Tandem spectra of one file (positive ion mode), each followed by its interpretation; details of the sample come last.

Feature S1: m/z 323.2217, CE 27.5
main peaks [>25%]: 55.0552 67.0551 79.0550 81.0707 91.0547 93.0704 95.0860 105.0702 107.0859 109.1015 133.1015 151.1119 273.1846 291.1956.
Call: A weak lead: FA 18:4;O2 methyl ester, C19H30O4, [M+H]+. Confidence 0.52.
Assigned peaks: 291.1956 = C18H27O3+; 273.1846 = C18H25O2+; 151.1119 = C10H15O+; 133.1015 = C10H13+; 109.1015 = C8H13+; 107.0859 = C8H11+; 105.0702 = C8H9+; 95.0860 = C7H11+; 93.0704 = C7H9+; 91.0547 = C7H7+; 81.0707 = C6H9+; 79.0550 = C6H7+; 67.0551 = C5H7+; 55.0552 = C4H7+

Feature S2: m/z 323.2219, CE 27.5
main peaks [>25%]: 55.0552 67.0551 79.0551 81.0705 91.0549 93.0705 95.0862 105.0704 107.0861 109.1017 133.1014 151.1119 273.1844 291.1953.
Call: A weak lead: FA 18:4;O2 methyl ester, C19H30O4, [M+H]+. Confidence 0.52.
Assigned peaks: 291.1953 = C18H27O3+; 273.1844 = C18H25O2+; 151.1119 = C10H15O+; 133.1014 = C10H13+; 109.1017 = C8H13+; 107.0861 = C8H11+; 105.0704 = C8H9+; 95.0862 = C7H11+; 93.0705 = C7H9+; 91.0549 = C7H7+; 81.0705 = C6H9+; 79.0551 = C6H7+; 67.0551 = C5H7+; 55.0552 = C4H7+

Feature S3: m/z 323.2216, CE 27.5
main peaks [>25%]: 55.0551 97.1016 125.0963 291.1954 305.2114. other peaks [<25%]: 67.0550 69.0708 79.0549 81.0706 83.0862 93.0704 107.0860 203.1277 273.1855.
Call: A weak lead: FA 18:4;O2 methyl ester, C19H30O4, [M+H]+. Confidence 0.69.
Assigned peaks: 305.2114 = C19H29O3+; 291.1954 = C18H27O3+; 273.1855 = C18H25O2+; 203.1277 = C10H19O4+; 125.0963 = C8H13O+; 107.0860 = C8H11+; 97.1016 = C7H13+; 93.0704 = C7H9+; 83.0862 = C6H11+; 81.0706 = C6H9+; 79.0549 = C6H7+; 69.0708 = C5H9+; 67.0550 = C5H7+; 55.0551 = C4H7+

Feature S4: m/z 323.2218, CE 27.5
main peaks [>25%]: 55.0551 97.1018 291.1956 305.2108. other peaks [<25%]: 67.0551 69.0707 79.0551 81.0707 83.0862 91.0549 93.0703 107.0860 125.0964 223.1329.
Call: A weak lead: FA 18:4;O2 methyl ester, C19H30O4, [M+H]+. Confidence 0.69.
Assigned peaks: 305.2108 = C19H29O3+; 291.1956 = C18H27O3+; 223.1329 = C13H19O3+; 125.0964 = C8H13O+; 107.0860 = C8H11+; 97.1018 = C7H13+; 93.0703 = C7H9+; 91.0549 = C7H7+; 83.0862 = C6H11+; 81.0707 = C6H9+; 79.0551 = C6H7+; 69.0707 = C5H9+; 67.0551 = C5H7+; 55.0551 = C4H7+

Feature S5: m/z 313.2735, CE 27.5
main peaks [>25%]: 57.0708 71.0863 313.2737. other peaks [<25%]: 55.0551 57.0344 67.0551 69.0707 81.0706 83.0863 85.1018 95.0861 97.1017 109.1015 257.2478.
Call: Likely the lipid MG 16:0 (C19H38O4, [M+H-H2O]+). Confidence 0.84.
Assigned peaks: 313.2737 = C19H37O3+ (precursor); 257.2478 = C16H33O2+; 109.1015 = C8H13+; 97.1017 = C7H13+; 95.0861 = C7H11+; 85.1018 = C6H13+; 83.0863 = C6H11+; 81.0706 = C6H9+; 71.0863 = C5H11+; 69.0707 = C5H9+; 67.0551 = C5H7+; 57.0708 = C4H9+; 57.0344 = C3H5O+; 55.0551 = C4H7+

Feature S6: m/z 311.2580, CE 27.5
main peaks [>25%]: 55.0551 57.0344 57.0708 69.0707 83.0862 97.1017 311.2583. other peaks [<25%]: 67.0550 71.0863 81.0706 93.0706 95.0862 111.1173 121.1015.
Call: A weak lead: MG 16:1, C19H36O4, [M+H-H2O]+. Confidence 0.52.
Assigned peaks: 311.2583 = C19H35O3+ (precursor); 121.1015 = C9H13+; 111.1173 = C8H15+; 97.1017 = C7H13+; 95.0862 = C7H11+; 93.0706 = C7H9+; 83.0862 = C6H11+; 81.0706 = C6H9+; 71.0863 = C5H11+; 69.0707 = C5H9+; 67.0550 = C5H7+; 57.0708 = C4H9+; 57.0344 = C3H5O+; 55.0551 = C4H7+

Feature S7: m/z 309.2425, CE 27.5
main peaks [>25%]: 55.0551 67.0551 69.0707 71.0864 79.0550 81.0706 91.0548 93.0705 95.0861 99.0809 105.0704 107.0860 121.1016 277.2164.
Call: A weak lead: FA 18:3;O methyl ester, C19H32O3, [M+H]+. Confidence 0.63.
Assigned peaks: 277.2164 = C18H29O2+; 121.1016 = C9H13+; 107.0860 = C8H11+; 105.0704 = C8H9+; 99.0809 = C6H11O+; 95.0861 = C7H11+; 93.0705 = C7H9+; 91.0548 = C7H7+; 81.0706 = C6H9+; 79.0550 = C6H7+; 71.0864 = C5H11+; 69.0707 = C5H9+; 67.0551 = C5H7+; 55.0551 = C4H7+

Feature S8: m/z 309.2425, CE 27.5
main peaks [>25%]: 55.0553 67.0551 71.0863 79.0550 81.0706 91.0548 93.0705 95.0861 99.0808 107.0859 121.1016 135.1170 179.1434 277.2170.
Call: A weak lead: FA 18:3;O methyl ester, C19H32O3, [M+H]+. Confidence 0.64.
Assigned peaks: 277.2170 = C18H29O2+; 179.1434 = C12H19O+; 135.1170 = C10H15+; 121.1016 = C9H13+; 107.0859 = C8H11+; 99.0808 = C6H11O+; 95.0861 = C7H11+; 93.0705 = C7H9+; 91.0548 = C7H7+; 81.0706 = C6H9+; 79.0550 = C6H7+; 71.0863 = C5H11+; 67.0551 = C5H7+; 55.0553 = C4H7+

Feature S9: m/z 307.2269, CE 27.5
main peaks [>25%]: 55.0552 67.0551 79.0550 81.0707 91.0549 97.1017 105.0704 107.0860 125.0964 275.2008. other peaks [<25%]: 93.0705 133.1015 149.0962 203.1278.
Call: A weak lead: FA 18:4;O methyl ester, C19H30O3, [M+H]+. Confidence 0.50.
Assigned peaks: 275.2008 = C18H27O2+; 149.0962 = C10H13O+; 133.1015 = C10H13+; 125.0964 = C8H13O+; 107.0860 = C8H11+; 105.0704 = C8H9+; 97.1017 = C7H13+; 93.0705 = C7H9+; 91.0549 = C7H7+; 81.0707 = C6H9+; 79.0550 = C6H7+; 67.0551 = C5H7+; 55.0552 = C4H7+

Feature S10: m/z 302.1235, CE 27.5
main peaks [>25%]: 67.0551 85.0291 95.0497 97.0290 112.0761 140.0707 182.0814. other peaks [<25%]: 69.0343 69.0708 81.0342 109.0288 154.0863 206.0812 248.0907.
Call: Ion C13H20NO7+, likely [M+H]+ of C13H19NO7; structure open. Confidence 0.86.
Candidates for C13H19NO7 [M+H]+, with the chance of each: CCC1=C(C)C(=O)N(C2OC(CO)C(O)C(O)C2O)C1=O (0.39); not listed (0.61)
Assigned peaks: 206.0812 = C11H12NO3+; 182.0814 = C9H12NO3+; 154.0863 = C8H12NO2+; 140.0707 = C7H10NO2+; 112.0761 = C6H10NO+; 109.0288 = C6H5O2+; 97.0290 = C5H5O2+; 95.0497 = C6H7O+; 85.0291 = C4H5O2+; 81.0342 = C5H5O+; 69.0708 = C5H9+; 69.0343 = C4H5O+; 67.0551 = C5H7+

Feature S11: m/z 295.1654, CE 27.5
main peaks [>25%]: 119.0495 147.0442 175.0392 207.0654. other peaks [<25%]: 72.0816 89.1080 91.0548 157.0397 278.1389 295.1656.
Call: Likely Sinapoylputrescine, COc1cc(C=CC(=O)NCCCCN)cc(OC)c1O (C15H22N2O4, [M+H]+). Confidence 0.76.
Candidates for C15H22N2O4 [M+H]+, with the chance of each: Sinapoylputrescine, COc1cc(C=CC(=O)NCCCCN)cc(OC)c1O (0.76); not listed (0.24)
Assigned peaks: 295.1656 = C15H23N2O4+ (precursor); 278.1389 = C15H20NO4+; 207.0654 = C11H11O4+; 147.0442 = C9H7O2+ coumaroyl acylium; 119.0495 = C8H7O+; 91.0548 = C7H7+ benzyl/tropylium; 89.1080 = C4H13N2+; 72.0816 = C4H10N+

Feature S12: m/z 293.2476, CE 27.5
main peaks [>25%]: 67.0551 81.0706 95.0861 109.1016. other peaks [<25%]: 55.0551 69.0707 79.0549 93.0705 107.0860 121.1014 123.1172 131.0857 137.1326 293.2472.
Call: A weak lead: FA 18:3 methyl ester, C19H32O2, [M+H]+. Confidence 0.59.
Assigned peaks: 293.2472 = C19H33O2+ (precursor); 137.1326 = C10H17+; 131.0857 = C10H11+; 123.1172 = C9H15+; 121.1014 = C9H13+; 109.1016 = C8H13+; 107.0860 = C8H11+; 95.0861 = C7H11+; 93.0705 = C7H9+; 81.0706 = C6H9+; 79.0549 = C6H7+; 69.0707 = C5H9+; 67.0551 = C5H7+; 55.0551 = C4H7+

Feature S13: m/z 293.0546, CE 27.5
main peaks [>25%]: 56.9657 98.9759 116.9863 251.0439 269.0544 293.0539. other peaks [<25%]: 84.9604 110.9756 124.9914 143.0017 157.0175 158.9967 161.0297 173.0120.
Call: Reads as calcium adduct ion (CaC9H17O8+). Confidence 0.84.

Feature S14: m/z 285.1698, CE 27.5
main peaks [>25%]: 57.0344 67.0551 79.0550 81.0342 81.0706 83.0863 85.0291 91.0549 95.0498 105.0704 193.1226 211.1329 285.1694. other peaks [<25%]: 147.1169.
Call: Ion C15H25O5+, likely [M+H]+ of C15H24O5; structure open. Class: Fatty Acyls. Confidence 0.73.
Candidates for C15H24O5 [M+H]+, with the chance of each: O=C(CCCCCCCc1ccco1)OCC(O)CO (in silico) (0.11); CCC=CCC1C(=O)CCC1CC(=O)OCC(O)CO (0.10); not listed (0.79)
Assigned peaks: 285.1694 = C15H25O5+ (precursor); 211.1329 = C12H19O3+; 193.1226 = C12H17O2+; 147.1169 = C11H15+; 105.0704 = C8H9+; 95.0498 = C6H7O+; 91.0549 = C7H7+; 85.0291 = C4H5O2+; 83.0863 = C6H11+; 81.0706 = C6H9+; 81.0342 = C5H5O+; 79.0550 = C6H7+; 67.0551 = C5H7+; 57.0344 = C3H5O+

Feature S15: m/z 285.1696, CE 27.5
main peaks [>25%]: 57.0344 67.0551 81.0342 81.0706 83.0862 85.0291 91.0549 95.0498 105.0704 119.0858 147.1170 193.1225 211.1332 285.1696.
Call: Ion C15H25O5+, likely [M+H]+ of C15H24O5; structure open. Confidence 0.73.
Candidates for C15H24O5 [M+H]+, with the chance of each: O=C(CCCCCCCc1ccco1)OCC(O)CO (in silico) (0.11); CCC=CCC1C(=O)CCC1CC(=O)OCC(O)CO (0.10); not listed (0.79)
Assigned peaks: 285.1696 = C15H25O5+ (precursor); 211.1332 = C12H19O3+; 193.1225 = C12H17O2+; 147.1170 = C11H15+; 119.0858 = C9H11+; 105.0704 = C8H9+; 95.0498 = C6H7O+; 91.0549 = C7H7+; 85.0291 = C4H5O2+; 83.0862 = C6H11+; 81.0706 = C6H9+; 81.0342 = C5H5O+; 67.0551 = C5H7+; 57.0344 = C3H5O+

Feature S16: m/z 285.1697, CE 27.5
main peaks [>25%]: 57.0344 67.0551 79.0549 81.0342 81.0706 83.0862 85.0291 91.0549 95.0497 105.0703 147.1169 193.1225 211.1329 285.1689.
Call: Ion C15H25O5+, likely [M+H]+ of C15H24O5; structure open. Class: Fatty Acyls. Confidence 0.73.
Candidates for C15H24O5 [M+H]+, with the chance of each: O=C(CCCCCCCc1ccco1)OCC(O)CO (in silico) (0.11); CCC=CCC1C(=O)CCC1CC(=O)OCC(O)CO (0.10); not listed (0.79)
Assigned peaks: 285.1689 = C15H25O5+ (precursor); 211.1329 = C12H19O3+; 193.1225 = C12H17O2+; 147.1169 = C11H15+; 105.0703 = C8H9+; 95.0497 = C6H7O+; 91.0549 = C7H7+; 85.0291 = C4H5O2+; 83.0862 = C6H11+; 81.0706 = C6H9+; 81.0342 = C5H5O+; 79.0549 = C6H7+; 67.0551 = C5H7+; 57.0344 = C3H5O+

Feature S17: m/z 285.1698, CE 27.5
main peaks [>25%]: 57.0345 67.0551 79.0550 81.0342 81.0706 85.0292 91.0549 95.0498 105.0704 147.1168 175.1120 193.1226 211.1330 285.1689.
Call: Ion C15H25O5+, likely [M+H]+ of C15H24O5; structure open. Class: Fatty Acyls. Confidence 0.73.
Candidates for C15H24O5 [M+H]+, with the chance of each: O=C(CCCCCCCc1ccco1)OCC(O)CO (in silico) (0.11); CCC=CCC1C(=O)CCC1CC(=O)OCC(O)CO (0.10); not listed (0.79)
Assigned peaks: 285.1689 = C15H25O5+ (precursor); 211.1330 = C12H19O3+; 193.1226 = C12H17O2+; 175.1120 = C12H15O+; 147.1168 = C11H15+; 105.0704 = C8H9+; 95.0498 = C6H7O+; 91.0549 = C7H7+; 85.0292 = C4H5O2+; 81.0706 = C6H9+; 81.0342 = C5H5O+; 79.0550 = C6H7+; 67.0551 = C5H7+; 57.0345 = C3H5O+

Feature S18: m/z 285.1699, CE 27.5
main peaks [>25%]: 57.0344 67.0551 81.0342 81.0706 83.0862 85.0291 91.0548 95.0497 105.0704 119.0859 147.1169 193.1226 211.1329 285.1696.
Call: Ion C15H25O5+, likely [M+H]+ of C15H24O5; structure open. Confidence 0.73.
Candidates for C15H24O5 [M+H]+, with the chance of each: O=C(CCCCCCCc1ccco1)OCC(O)CO (in silico) (0.11); CCC=CCC1C(=O)CCC1CC(=O)OCC(O)CO (0.10); not listed (0.79)
Assigned peaks: 285.1696 = C15H25O5+ (precursor); 211.1329 = C12H19O3+; 193.1226 = C12H17O2+; 147.1169 = C11H15+; 119.0859 = C9H11+; 105.0704 = C8H9+; 95.0497 = C6H7O+; 91.0548 = C7H7+; 85.0291 = C4H5O2+; 83.0862 = C6H11+; 81.0706 = C6H9+; 81.0342 = C5H5O+; 67.0551 = C5H7+; 57.0344 = C3H5O+

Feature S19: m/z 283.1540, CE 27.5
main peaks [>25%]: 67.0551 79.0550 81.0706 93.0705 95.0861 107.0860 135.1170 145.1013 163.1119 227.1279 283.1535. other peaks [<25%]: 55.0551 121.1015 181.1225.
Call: Ion C15H23O5+, likely [M+H]+ of C15H22O5; structure open. Confidence 0.81.
Assigned peaks: 283.1535 = C15H23O5+ (precursor); 227.1279 = C12H19O4+; 181.1225 = C11H17O2+; 163.1119 = C11H15O+; 145.1013 = C11H13+; 135.1170 = C10H15+; 121.1015 = C9H13+; 107.0860 = C8H11+; 95.0861 = C7H11+; 93.0705 = C7H9+; 81.0706 = C6H9+; 79.0550 = C6H7+; 67.0551 = C5H7+; 55.0551 = C4H7+

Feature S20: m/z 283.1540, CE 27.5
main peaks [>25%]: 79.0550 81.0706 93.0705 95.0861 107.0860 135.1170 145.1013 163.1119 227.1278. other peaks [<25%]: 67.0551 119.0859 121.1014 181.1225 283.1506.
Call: Ion C15H23O5+, likely [M+H]+ of C15H22O5; structure open. Confidence 0.81.
Assigned peaks: 227.1278 = C12H19O4+; 181.1225 = C11H17O2+; 163.1119 = C11H15O+; 145.1013 = C11H13+; 135.1170 = C10H15+; 121.1014 = C9H13+; 119.0859 = C9H11+; 107.0860 = C8H11+; 95.0861 = C7H11+; 93.0705 = C7H9+; 81.0706 = C6H9+; 79.0550 = C6H7+; 67.0551 = C5H7+

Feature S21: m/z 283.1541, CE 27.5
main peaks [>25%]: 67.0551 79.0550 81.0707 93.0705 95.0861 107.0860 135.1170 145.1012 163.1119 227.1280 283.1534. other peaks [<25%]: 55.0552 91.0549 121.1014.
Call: Ion C15H23O5+, likely [M+H]+ of C15H22O5; structure open. Confidence 0.81.
Assigned peaks: 283.1534 = C15H23O5+ (precursor); 227.1280 = C12H19O4+; 163.1119 = C11H15O+; 145.1012 = C11H13+; 135.1170 = C10H15+; 121.1014 = C9H13+; 107.0860 = C8H11+; 95.0861 = C7H11+; 93.0705 = C7H9+; 91.0549 = C7H7+; 81.0707 = C6H9+; 79.0550 = C6H7+; 67.0551 = C5H7+; 55.0552 = C4H7+

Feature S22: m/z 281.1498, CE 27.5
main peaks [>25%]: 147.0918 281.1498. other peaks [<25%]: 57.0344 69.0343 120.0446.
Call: Best ion formula, uncertain: C14H21N2O4+. Confidence 0.77.
Assigned peaks: 281.1498 = C14H21N2O4+ (precursor); 147.0918 = C9H11N2+; 69.0343 = C4H5O+

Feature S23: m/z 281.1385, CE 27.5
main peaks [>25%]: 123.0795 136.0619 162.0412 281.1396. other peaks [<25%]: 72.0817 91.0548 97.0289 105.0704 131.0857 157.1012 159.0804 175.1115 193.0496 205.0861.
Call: Ion formula C15H21O5+; adduct and structure open. Confidence 0.97.
Candidates for C15H20O5 [M+H]+, with the chance of each: C=C1C(=O)OC2C1CCC(C)C1(CCC(=O)O1)C2(C)O (0.14); Artemisitene, C=C1C(=O)OC2OC3(C)CCC4C(C)CCC1C24OO3 (0.11); C=C1C(=O)OC2C1CCC(C)C1(O)CCC(=O)OC21C (0.03); not listed (0.72)
Assigned peaks: 281.1396 = C15H21O5+ (precursor); 205.0861 = C12H13O3+; 193.0496 = C10H9O4+; 175.1115 = C12H15O+; 159.0804 = C11H11O+; 157.1012 = C12H13+; 131.0857 = C10H11+; 105.0704 = C8H9+; 97.0289 = C5H5O2+; 91.0548 = C7H7+

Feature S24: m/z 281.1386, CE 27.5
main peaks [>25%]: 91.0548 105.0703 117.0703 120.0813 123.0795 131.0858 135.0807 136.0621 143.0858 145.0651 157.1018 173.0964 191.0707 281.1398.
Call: Neutral losses: C6H10O4 to 135.0807. Small ions: 157.1018 C12H13+, 143.0858 C11H11+, 135.0807 C9H11O+, 131.0858 C10H11+, 120.0813 C8H10N+, 117.0703 C9H9+, 105.0703 C8H9+, 91.0548 C7H7+. Possible markers: 120.0813 (phenylalanine immonium), 91.0548 (benzyl or tropylium).

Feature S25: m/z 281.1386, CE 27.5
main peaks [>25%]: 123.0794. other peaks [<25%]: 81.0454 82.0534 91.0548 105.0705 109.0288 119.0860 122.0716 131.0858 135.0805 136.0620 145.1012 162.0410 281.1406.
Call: Best ion formula, uncertain: C15H21O5+.

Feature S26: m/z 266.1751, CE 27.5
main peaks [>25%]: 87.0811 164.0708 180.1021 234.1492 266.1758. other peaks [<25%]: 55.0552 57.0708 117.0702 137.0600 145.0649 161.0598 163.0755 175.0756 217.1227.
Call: Ion C15H24NO3+, likely [M+H]+ of C15H23NO3; structure open. Confidence 0.85.
Assigned peaks: 266.1758 = C15H24NO3+ (precursor); 234.1492 = C14H20NO2+; 217.1227 = C14H17O2+; 180.1021 = C10H14NO2+; 164.0708 = C9H10NO2+; 163.0755 = C10H11O2+; 145.0649 = C10H9O+; 137.0600 = C8H9O2+; 117.0702 = C9H9+; 87.0811 = C5H11O+; 57.0708 = C4H9+; 55.0552 = C4H7+

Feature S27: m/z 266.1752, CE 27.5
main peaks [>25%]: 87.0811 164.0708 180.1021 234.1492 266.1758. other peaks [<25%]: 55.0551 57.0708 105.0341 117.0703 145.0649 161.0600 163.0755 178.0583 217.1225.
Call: Ion C15H24NO3+, likely [M+H]+ of C15H23NO3; structure open. Confidence 0.84.
Assigned peaks: 266.1758 = C15H24NO3+ (precursor); 234.1492 = C14H20NO2+; 217.1225 = C14H17O2+; 180.1021 = C10H14NO2+; 164.0708 = C9H10NO2+; 163.0755 = C10H11O2+; 145.0649 = C10H9O+; 117.0703 = C9H9+; 105.0341 = C7H5O+; 87.0811 = C5H11O+; 57.0708 = C4H9+; 55.0551 = C4H7+

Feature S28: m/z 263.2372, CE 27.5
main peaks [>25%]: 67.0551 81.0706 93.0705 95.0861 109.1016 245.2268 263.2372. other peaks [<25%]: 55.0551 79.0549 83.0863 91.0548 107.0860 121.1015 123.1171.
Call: Ion formula C18H31O+; adduct and structure open. Class: Fatty Acyls. Confidence 1.00.
Assigned peaks: 263.2372 = C18H31O+ (precursor); 245.2268 = C18H29+; 123.1171 = C9H15+; 121.1015 = C9H13+; 109.1016 = C8H13+; 107.0860 = C8H11+; 95.0861 = C7H11+; 93.0705 = C7H9+; 91.0548 = C7H7+; 83.0863 = C6H11+; 81.0706 = C6H9+; 79.0549 = C6H7+; 67.0551 = C5H7+; 55.0551 = C4H7+

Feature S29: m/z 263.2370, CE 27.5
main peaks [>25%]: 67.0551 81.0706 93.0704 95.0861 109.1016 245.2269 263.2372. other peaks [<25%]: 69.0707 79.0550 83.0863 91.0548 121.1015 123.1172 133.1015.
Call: Ion formula C18H31O+; adduct and structure open. Confidence 1.00.
Assigned peaks: 263.2372 = C18H31O+ (precursor); 245.2269 = C18H29+; 133.1015 = C10H13+; 123.1172 = C9H15+; 121.1015 = C9H13+; 109.1016 = C8H13+; 95.0861 = C7H11+; 93.0704 = C7H9+; 91.0548 = C7H7+; 83.0863 = C6H11+; 81.0706 = C6H9+; 79.0550 = C6H7+; 69.0707 = C5H9+; 67.0551 = C5H7+

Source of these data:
Study organism: Calliandra haematocephala
Mass spectrometer: Q Exactive
Title: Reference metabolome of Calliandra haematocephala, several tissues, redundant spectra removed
